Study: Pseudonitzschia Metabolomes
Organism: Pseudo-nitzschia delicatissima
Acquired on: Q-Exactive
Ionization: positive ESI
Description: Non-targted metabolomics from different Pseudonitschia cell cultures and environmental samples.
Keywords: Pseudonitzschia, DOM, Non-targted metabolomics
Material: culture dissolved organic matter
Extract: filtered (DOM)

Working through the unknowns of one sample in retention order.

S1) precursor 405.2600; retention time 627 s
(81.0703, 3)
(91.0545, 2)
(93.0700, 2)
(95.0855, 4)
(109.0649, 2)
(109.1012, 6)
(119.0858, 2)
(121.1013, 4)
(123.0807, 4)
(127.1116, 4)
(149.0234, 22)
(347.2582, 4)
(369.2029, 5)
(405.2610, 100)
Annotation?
Ion formula probably C22H38NaO5+. A better scan would help confirm this. Confidence 0.82.
Annotated peaks: 81.0703: C6H9+; 91.0545: C7H7+; 93.0700: C7H9+; 95.0855: C7H11+; 109.0649: C7H9O+; 109.1012: C8H13+; 119.0858: C9H11+; 121.1013: C9H13+; 123.0807: C8H11O+; 127.1116: C8H15O+; 149.0234: C8H5O3+; 347.2582: C22H35O3+ (loss of H3NaO2); 405.2610: precursor

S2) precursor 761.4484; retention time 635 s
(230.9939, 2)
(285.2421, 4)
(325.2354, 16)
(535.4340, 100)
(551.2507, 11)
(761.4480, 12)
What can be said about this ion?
Probably SQDG 28:0, C37H70O12S, as [M+Na]+. Confidence 0.77.
Annotated peaks: 325.2354: C17H34NaO4+; 535.4340: C31H60NaO5+; 761.4480: precursor

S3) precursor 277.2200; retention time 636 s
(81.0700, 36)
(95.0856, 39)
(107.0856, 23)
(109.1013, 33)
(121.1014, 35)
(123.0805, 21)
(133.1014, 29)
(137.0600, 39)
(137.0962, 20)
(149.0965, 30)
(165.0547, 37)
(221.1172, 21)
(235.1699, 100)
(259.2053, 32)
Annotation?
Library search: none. No formula scored well.

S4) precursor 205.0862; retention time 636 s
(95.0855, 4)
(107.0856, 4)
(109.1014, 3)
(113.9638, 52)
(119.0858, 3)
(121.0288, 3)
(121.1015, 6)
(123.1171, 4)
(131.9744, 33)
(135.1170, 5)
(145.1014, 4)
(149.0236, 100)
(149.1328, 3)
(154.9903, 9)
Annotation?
[M+H-H2O]+ of C12H14O4, probably Monobutyl phthalate, CCCCOC(=O)c1ccccc1C(=O)O. Class: Benzene and substituted derivatives. Confidence 0.73.
Structure candidates for C12H14O4 [M+H-H2O]+, most likely first: Monobutyl phthalate, CCCCOC(=O)c1ccccc1C(=O)O, p=0.73; other, p=0.27
Annotated peaks: 121.1015: C9H13+ (loss of C3O3); 149.0236: C8H5O3+ (loss of C4H8)

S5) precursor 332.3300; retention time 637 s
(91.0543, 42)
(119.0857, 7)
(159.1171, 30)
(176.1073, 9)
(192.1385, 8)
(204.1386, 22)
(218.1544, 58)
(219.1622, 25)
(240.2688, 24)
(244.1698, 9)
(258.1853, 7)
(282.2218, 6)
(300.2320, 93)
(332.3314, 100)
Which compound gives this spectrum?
Ion formula probably C23H42N+. A better scan would help confirm this. Much of the strong signal is not assigned to this ion.

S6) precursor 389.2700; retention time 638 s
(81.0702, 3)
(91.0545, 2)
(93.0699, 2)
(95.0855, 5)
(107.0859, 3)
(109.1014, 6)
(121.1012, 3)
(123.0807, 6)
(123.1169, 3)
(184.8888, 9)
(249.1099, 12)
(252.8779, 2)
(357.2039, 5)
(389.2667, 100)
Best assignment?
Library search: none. No formula scored well. Fragments with one fitting formula: 123.1169 C9H15+, 123.0807 C8H11O+, 121.1012 C9H13+, 109.1014 C8H13+, 107.0859 C8H11+, 95.0855 C7H11+, 93.0699 C7H9+, 91.0545 C7H7+, 81.0702 C6H9+. Possible markers: 91.0545 (benzyl or tropylium).

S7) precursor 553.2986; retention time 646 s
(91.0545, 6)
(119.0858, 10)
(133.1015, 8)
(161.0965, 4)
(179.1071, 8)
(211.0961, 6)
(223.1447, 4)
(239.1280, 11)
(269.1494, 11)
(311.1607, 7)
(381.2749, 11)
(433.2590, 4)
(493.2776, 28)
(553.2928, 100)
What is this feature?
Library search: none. No formula scored well. Losses from the precursor: C2H4O2 to 493.2776. Fragments with one fitting formula: 133.1015 C10H13+, 119.0858 C9H11+, 91.0545 C7H7+. Possible markers: 91.0545 (benzyl or tropylium).

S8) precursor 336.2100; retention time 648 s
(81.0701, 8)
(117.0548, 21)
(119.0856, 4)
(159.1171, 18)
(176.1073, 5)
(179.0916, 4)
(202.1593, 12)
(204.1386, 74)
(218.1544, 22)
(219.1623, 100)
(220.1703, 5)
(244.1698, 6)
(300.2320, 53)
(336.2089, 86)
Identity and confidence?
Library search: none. Candidate ion formulas, none certain: C20H31ClNO+ (score 0.08, explains 88%). Fragments with one fitting formula: 159.1171 C12H15+, 117.0548 C5H9O3+, 81.0701 C6H9+.

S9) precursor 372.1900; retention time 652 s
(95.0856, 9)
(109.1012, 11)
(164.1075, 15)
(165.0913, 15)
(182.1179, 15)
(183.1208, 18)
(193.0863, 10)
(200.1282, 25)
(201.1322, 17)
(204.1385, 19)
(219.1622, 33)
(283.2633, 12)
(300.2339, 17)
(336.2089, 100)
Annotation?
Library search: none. No formula scored well. Fragments with one fitting formula: 165.0913 C10H13O2+, 164.1075 C10H14NO+, 109.1012 C8H13+, 95.0856 C7H11+.

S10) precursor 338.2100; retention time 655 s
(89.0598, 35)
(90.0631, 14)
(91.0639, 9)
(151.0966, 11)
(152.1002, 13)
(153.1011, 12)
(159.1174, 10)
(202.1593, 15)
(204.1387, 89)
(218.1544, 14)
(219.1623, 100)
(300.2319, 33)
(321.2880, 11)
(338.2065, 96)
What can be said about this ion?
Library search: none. No formula scored well. Fragments with one fitting formula: 159.1174 C12H15+, 151.0966 C6H15O4+, 89.0598 C4H9O2+. Possible markers: 89.0598 (polyethylene glycol unit).

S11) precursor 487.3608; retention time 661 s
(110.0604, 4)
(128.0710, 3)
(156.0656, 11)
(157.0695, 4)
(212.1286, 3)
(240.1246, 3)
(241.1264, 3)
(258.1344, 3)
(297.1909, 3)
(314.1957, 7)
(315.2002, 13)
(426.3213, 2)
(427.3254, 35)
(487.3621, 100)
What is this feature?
Composition C25H52NaO7+; not identified further. This ion alone may not settle the call.

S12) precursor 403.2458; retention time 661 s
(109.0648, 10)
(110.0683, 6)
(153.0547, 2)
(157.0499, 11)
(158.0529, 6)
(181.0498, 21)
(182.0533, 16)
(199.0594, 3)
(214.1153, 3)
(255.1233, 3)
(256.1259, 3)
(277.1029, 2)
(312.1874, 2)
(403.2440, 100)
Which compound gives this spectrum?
Ion formula probably C22H36NaO5+. A better scan would help confirm this. Confidence 0.82.
Annotated peaks: 109.0648: C7H9O+; 153.0547: C8H9O3+; 157.0499: C7H9O4+; 181.0498: C9H9O4+; 199.0594: C9H11O5+; 255.1233: C13H19O5+ (loss of C9H17Na); 403.2440: precursor

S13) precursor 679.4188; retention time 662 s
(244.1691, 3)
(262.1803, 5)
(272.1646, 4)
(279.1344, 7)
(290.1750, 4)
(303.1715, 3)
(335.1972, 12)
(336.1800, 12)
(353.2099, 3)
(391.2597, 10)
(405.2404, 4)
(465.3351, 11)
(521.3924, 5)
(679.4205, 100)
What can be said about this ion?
[M+Na]+ of C39H60O8, probably CC(C)(C)c1cc(CCC(=O)OCC(CO)(CO)COC(=O)CCc2cc(C(C)(C)C)c(O)c(C(C)(C)C)c2)cc(C(C)(C)C)c1O. Class: Benzene and substituted derivatives. This ion alone may not settle the call. Confidence 0.72.
Annotated peaks: 303.1715: C20H24NaO+; 335.1972: C21H28NaO2+; 353.2099: C21H30NaO3+; 391.2597: C25H36NaO2+; 405.2404: C25H34NaO3+; 679.4205: precursor

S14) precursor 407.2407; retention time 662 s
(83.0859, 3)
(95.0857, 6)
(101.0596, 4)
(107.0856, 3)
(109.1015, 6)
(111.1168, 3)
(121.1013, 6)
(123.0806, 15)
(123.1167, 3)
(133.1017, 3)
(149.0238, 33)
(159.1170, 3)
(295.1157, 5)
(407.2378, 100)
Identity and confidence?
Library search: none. Candidate ion formulas, none certain: C21H36NaO6+ (score 0.13, explains 89%). Fragments with one fitting formula: 159.1170 C12H15+, 133.1017 C10H13+, 123.1167 C9H15+, 123.0806 C8H11O+, 121.1013 C9H13+, 111.1168 C8H15+, 109.1015 C8H13+, 107.0856 C8H11+, 101.0596 C5H9O2+, 95.0857 C7H11+, 83.0859 C6H11+.

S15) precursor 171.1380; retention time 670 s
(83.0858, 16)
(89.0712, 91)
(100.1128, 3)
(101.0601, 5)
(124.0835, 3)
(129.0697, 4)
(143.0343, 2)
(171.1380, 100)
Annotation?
C10H19O2+; most likely C10H18O2 as [M+H]+. No structure assigned.

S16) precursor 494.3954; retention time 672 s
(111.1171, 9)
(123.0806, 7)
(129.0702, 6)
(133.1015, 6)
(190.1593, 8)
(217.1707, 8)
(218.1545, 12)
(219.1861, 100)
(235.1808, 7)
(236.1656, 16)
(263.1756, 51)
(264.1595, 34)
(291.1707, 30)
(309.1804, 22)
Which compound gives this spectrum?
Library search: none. Candidate ion formulas, none certain: C28H52N3O4+ (score 0.40, explains 84%). Fragments with one fitting formula: 133.1015 C10H13+, 129.0702 C10H9+, 123.0806 C8H11O+, 111.1171 C8H15+.

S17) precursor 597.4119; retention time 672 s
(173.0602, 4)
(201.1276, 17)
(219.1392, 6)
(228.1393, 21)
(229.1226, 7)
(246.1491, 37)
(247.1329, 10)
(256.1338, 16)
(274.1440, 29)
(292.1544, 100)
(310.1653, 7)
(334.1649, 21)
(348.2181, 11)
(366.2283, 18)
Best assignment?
Ion formula probably C32H57N2O8+. Confidence 0.53.
Annotated peaks: 201.1276: C14H17O+; 228.1393: C15H18NO+; 229.1226: C15H17O2+; 246.1491: C15H20NO2+; 247.1329: C15H19O3+; 256.1338: C16H18NO2+; 274.1440: C16H20NO3+; 292.1544: C16H22NO4+; 310.1653: C16H24NO5+; 348.2181: C20H30NO4+; 366.2283: C20H32NO5+

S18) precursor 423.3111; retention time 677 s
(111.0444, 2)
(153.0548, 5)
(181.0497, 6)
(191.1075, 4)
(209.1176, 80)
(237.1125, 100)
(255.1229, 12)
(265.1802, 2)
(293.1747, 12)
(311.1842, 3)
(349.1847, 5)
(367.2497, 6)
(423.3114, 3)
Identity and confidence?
C25H43O5+; most likely C25H42O5 as [M+H]+. No structure assigned. Confidence 0.85.
Annotated peaks: 153.0548: C8H9O3+; 181.0497: C9H9O4+; 191.1075: C12H15O2+; 209.1176: C12H17O3+; 237.1125: C13H17O4+ (loss of C12H26O); 255.1229: C13H19O5+ (loss of C12H24); 293.1747: C17H25O4+ (loss of C8H18O); 423.3114: precursor

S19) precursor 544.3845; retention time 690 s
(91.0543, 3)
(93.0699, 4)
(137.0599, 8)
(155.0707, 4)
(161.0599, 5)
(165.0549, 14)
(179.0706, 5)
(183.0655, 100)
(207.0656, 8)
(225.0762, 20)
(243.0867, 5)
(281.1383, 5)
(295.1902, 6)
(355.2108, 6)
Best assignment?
C29H54NO8+; most likely C29H50O8 as [M+NH4]+. No structure assigned. A better scan would help confirm this. Confidence 0.92.
Annotated peaks: 137.0599: C8H9O2+; 155.0707: C8H11O3+; 161.0599: C10H9O2+; 165.0549: C9H9O3+; 179.0706: C10H11O3+; 183.0655: C9H11O4+; 207.0656: C11H11O4+; 225.0762: C11H13O5+; 243.0867: C11H15O6+; 281.1383: C15H21O5+; 295.1902: C17H27O4+; 355.2108: C19H31O6+ (loss of C10H23NO2)

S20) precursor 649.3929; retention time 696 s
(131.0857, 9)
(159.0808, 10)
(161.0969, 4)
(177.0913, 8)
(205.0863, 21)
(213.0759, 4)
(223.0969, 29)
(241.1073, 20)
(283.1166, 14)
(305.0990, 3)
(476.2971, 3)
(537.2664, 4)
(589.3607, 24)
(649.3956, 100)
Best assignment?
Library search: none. No formula scored well. Fragments with one fitting formula: 131.0857 C10H11+.

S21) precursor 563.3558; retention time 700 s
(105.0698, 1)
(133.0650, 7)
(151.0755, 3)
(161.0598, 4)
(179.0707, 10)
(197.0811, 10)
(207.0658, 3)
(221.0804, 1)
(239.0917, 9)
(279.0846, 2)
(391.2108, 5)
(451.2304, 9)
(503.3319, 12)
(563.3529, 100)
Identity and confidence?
Ion formula probably C30H52NaO8+. This ion alone may not settle the call. Confidence 0.62.
Annotated peaks: 105.0698: C8H9+; 133.0650: C9H9O+; 151.0755: C9H11O2+; 161.0598: C10H9O2+; 179.0707: C10H11O3+; 197.0811: C10H13O4+; 207.0658: C11H11O4+; 221.0804: C12H13O4+; 239.0917: C12H15O5+; 279.0846: C12H16NaO6+; 391.2108: C20H32NaO6+ (loss of C10H20O2); 451.2304: C22H36NaO8+ (loss of C8H16); 563.3529: precursor

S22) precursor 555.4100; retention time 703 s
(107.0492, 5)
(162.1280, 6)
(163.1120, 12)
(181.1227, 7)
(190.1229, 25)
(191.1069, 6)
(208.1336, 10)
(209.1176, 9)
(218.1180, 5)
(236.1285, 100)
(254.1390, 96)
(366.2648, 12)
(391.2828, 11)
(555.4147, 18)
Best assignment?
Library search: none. No formula scored well. Fragments with one fitting formula: 163.1120 C11H15O+, 162.1280 C11H16N+.

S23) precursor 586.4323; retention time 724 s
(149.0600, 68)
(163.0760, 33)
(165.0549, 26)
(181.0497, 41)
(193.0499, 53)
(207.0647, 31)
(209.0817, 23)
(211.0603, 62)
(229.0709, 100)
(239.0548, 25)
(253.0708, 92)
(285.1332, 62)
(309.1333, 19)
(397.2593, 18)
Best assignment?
C32H60NO8+; most likely C32H56O8 as [M+NH4]+. No structure assigned. Confidence 0.71.
Annotated peaks: 149.0600: C9H9O2+; 163.0760: C10H11O2+; 165.0549: C9H9O3+; 181.0497: C9H9O4+; 193.0499: C10H9O4+; 207.0647: C11H11O4+; 209.0817: C11H13O4+; 211.0603: C10H11O5+; 229.0709: C10H13O6+; 239.0548: C11H11O6+; 253.0708: C12H13O6+; 285.1332: C14H21O6+; 309.1333: C16H21O6+; 397.2593: C22H37O6+ (loss of C10H23NO2)

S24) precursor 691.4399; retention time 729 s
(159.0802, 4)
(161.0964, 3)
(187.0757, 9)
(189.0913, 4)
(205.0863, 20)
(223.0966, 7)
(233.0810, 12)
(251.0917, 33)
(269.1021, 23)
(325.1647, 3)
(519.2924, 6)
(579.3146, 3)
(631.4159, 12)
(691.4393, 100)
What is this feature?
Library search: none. Candidate ion formulas, none certain: C37H64NaO10+ (score 0.24, explains 91%).

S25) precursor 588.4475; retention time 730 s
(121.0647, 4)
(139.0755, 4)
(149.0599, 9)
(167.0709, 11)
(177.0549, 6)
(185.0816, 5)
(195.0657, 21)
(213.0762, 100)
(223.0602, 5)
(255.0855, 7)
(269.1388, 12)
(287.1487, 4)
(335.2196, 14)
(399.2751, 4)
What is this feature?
C32H62NO8+; most likely C32H58O8 as [M+NH4]+. No structure assigned. Class: Carboxylic acids and derivatives. Confidence 0.86.
Structure candidates for C32H58O8 [M+NH4]+, most likely first: tris(2-ethylhexyl) 2-acetyloxypropane-1,2,3-tricarboxylate, CCCCC(CC)COC(=O)CC(CC(=O)OCC(CC)CCCC)(OC(C)=O)C(=O)OCC(CC)CCCC, p=0.27; other, p=0.73
Annotated peaks: 121.0647: C8H9O+; 139.0755: C8H11O2+; 149.0599: C9H9O2+; 167.0709: C9H11O3+; 177.0549: C10H9O3+; 185.0816: C9H13O4+; 195.0657: C10H11O4+; 213.0762: C10H13O5+; 223.0602: C11H11O5+; 269.1388: C14H21O5+

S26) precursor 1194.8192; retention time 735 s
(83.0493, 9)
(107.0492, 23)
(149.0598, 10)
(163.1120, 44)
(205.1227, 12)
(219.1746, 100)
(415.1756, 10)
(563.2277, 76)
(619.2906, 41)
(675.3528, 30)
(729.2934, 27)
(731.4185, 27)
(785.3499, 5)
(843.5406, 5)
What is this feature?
Ion formula probably C73H112NO12+. Confidence 0.69.
Annotated peaks: 83.0493: C5H7O+; 107.0492: C7H7O+; 149.0598: C9H9O2+; 163.1120: C11H15O+; 205.1227: C13H17O2+; 219.1746: C15H23O+; 415.1756: C23H27O7+; 675.3528: C40H51O9+; 729.2934: C41H45O12+; 843.5406: C52H75O9+

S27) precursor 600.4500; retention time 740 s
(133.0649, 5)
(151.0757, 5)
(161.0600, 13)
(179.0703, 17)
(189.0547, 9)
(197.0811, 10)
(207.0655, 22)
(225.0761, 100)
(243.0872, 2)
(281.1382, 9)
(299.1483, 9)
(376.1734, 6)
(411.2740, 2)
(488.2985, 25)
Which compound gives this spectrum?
C33H62NO8+; most likely C33H58O8 as [M+NH4]+. No structure assigned. Class: Carboxylic acids and derivatives. Confidence 0.81.
Annotated peaks: 133.0649: C9H9O+; 151.0757: C9H11O2+; 161.0600: C10H9O2+; 179.0703: C10H11O3+; 189.0547: C11H9O3+; 197.0811: C10H13O4+; 207.0655: C11H11O4+; 225.0761: C11H13O5+; 281.1382: C15H21O5+; 299.1483: C15H23O6+

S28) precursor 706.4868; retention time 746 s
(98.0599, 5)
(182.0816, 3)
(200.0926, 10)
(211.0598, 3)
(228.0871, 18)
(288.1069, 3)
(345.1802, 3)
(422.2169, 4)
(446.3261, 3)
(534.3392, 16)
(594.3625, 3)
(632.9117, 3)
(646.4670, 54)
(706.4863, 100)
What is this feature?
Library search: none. No formula scored well. Losses from the precursor: C2H4O2 to 646.4670. Fragments with one fitting formula: 98.0599 C5H8NO+.

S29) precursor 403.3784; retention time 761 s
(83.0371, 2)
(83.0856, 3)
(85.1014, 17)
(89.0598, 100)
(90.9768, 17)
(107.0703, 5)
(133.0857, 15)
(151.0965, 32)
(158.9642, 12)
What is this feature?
Tentatively 2-[2-(2-octadecoxyethoxy)ethoxy]ethanol, CCCCCCCCCCCCCCCCCCOCCOCCOCCO or a related isomer (C24H50O4, [M+H]+). Class: Organooxygen compounds. Confidence 0.58.
Structure candidates for C24H50O4 [M+H]+, most likely first: 2-[2-(2-octadecoxyethoxy)ethoxy]ethanol, CCCCCCCCCCCCCCCCCCOCCOCCOCCO, p=0.58; CC(C)CCCCCCCCCCCCCCCOCCOCCOCCO (in silico), p=0.04; other, p=0.38
Annotated peaks: 85.1014: C6H13+; 107.0703: C4H11O3+; 151.0965: C6H15O4+

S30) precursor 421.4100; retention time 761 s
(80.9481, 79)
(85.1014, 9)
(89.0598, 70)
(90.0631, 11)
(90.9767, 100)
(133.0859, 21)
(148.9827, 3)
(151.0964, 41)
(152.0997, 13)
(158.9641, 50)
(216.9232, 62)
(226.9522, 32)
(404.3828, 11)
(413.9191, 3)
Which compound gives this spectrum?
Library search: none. No formula scored well. Losses from the precursor: NH3 to 404.3828. Fragments with one fitting formula: 133.0859 C6H13O3+, 89.0598 C4H9O2+, 85.1014 C6H13+. Possible markers: 133.0859 (polyethylene glycol unit), 89.0598 (polyethylene glycol unit).
